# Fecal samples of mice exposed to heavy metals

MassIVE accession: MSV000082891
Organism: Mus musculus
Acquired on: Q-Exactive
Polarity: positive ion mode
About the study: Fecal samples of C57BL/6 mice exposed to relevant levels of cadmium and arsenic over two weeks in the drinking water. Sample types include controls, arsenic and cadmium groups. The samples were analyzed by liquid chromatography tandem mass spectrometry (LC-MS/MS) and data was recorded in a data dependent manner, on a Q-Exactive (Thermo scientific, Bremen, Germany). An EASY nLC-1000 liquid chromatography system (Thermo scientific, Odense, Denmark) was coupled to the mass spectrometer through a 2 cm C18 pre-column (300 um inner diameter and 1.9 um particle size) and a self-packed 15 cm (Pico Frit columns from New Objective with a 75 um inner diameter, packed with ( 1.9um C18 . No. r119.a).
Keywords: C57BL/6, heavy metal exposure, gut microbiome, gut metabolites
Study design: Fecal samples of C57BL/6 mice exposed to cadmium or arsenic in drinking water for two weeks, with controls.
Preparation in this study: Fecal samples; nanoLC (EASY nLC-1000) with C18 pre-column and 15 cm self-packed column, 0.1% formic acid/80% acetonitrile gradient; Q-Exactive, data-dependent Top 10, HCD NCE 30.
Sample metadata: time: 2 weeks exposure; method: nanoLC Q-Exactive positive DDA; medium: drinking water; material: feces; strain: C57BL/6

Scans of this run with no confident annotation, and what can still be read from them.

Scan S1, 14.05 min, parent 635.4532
> 30 %: 209.154 [C13H21O2+]	355.264 [C24H35O2+]	191.144 [C13H19O+]
10–30 %: 135.117 [C10H15+]
≤ 10 %: 163.148 [C12H19+]	227.163	173.133 [C13H17+]	133.102 [C10H13+]	137.096 [C9H13O+]	373.274 [C24H37O3+]	111.081 [C7H11O+]	107.086 [C8H11+]	210.157	109.102 [C8H13+]
Assignment: Tentative composition C37H63O8+. (p = 0.81)

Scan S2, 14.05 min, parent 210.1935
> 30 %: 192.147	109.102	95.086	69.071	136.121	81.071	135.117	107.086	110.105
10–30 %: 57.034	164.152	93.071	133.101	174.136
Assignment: Ion C14H25O+, likely [M+H]+ of C14H24O; structure open. The selected precursor is its M+1 isotope peak. (p = 0.82)

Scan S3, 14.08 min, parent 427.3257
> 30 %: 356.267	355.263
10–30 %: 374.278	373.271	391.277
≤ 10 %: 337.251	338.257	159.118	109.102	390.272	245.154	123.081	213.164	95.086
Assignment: Ion formula C24H44NO5+; adduct and structure open. The selected precursor is its M+1 isotope peak.

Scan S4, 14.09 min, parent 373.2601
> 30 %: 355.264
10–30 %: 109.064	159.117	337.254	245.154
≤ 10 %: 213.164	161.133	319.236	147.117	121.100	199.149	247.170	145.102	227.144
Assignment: Tentative composition C20H37O6+. A better scan would help confirm this. Much of the strong signal is not assigned to this ion.

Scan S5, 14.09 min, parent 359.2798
> 30 %: 109.065 [C7H9O+]
10–30 %: 121.102 [C9H13+]	95.050 [C6H7O+]	95.086 [C7H11+]	81.071 [C6H9+]	111.081 [C7H11O+]	109.102 [C8H13+]	149.133 [C11H17+]	93.071 [C7H9+]	209.191 [C14H25O+ (C6H14O4 lost)]	107.086 [C8H11+]	83.086 [C6H11+]	123.117 [C9H15+]	69.071 [C5H9+]
Assignment: Ion C20H39O5+, likely [M+H]+ of C20H38O5; structure open. (p = 0.90)

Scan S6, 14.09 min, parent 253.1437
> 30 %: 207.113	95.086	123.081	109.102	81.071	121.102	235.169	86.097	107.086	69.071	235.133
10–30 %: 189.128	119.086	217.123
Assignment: Losses from the precursor: H2O to 235.133, CH2O2 + H2O to 189.128, C5H8O4 to 121.102, C6H10O4 to 107.086. Fragments with one fitting formula: 121.102 C9H13+, 119.086 C9H11+, 109.102 C8H13+, 107.086 C8H11+, 95.086 C7H11+, 86.097 C5H12N+, 81.071 C6H9+, 69.071 C5H9+. Possible markers: 86.097 (leucine or isoleucine immonium).

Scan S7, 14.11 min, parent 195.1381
> 30 %: 177.055	145.029	81.071 [C6H9+ (C6H10O2 lost)]	135.117 [C10H15+ (C2H4O2 lost)]	121.102 [C9H13+ (C3H6O2 lost)]	177.164	95.086 [C7H11+ (C5H8O2 lost)]	93.070 [C7H9+ (C5H10O2 lost)]
10–30 %: 107.086 [C8H11+ (C4H8O2 lost)]	69.071 [C5H9+ (C7H10O2 lost)]	111.117 [C8H15+ (C4H4O2 lost)]	137.133 [C10H17+ (C2H2O2 lost)]	123.117 [C9H15+ (C3H4O2 lost)]	57.071 [C4H9+ (C8H10O2 lost)]
Assignment: Ion formula C12H19O2+; adduct and structure open. (p = 1.00)

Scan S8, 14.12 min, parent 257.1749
> 30 %: 75.027	221.154 [C14H21O2+ (2 H2O lost)]	175.148 [C13H19+ (CH6O4 lost)]	89.043	203.143 [C14H19O+ (3 H2O lost)]	123.117 [C9H15+ (C5H10O4 lost)]	119.086 [C9H11+ (C5H14O4 lost)]	193.159 [C13H21O+ (CH2O2 + H2O lost)]	95.086 [C7H11+ (C7H14O4 lost)]	81.071 [C6H9+ (C8H16O4 lost)]	93.070 [C7H9+ (C7H16O4 lost)]
10–30 %: 123.081 [C8H11O+ (C6H14O3 lost)]	185.133 [C14H17+ (H8O4 lost)]	109.102 [C8H13+ (C6H12O4 lost)]
Assignment: Ion formula C14H25O4+; adduct and structure open. (p = 1.00)
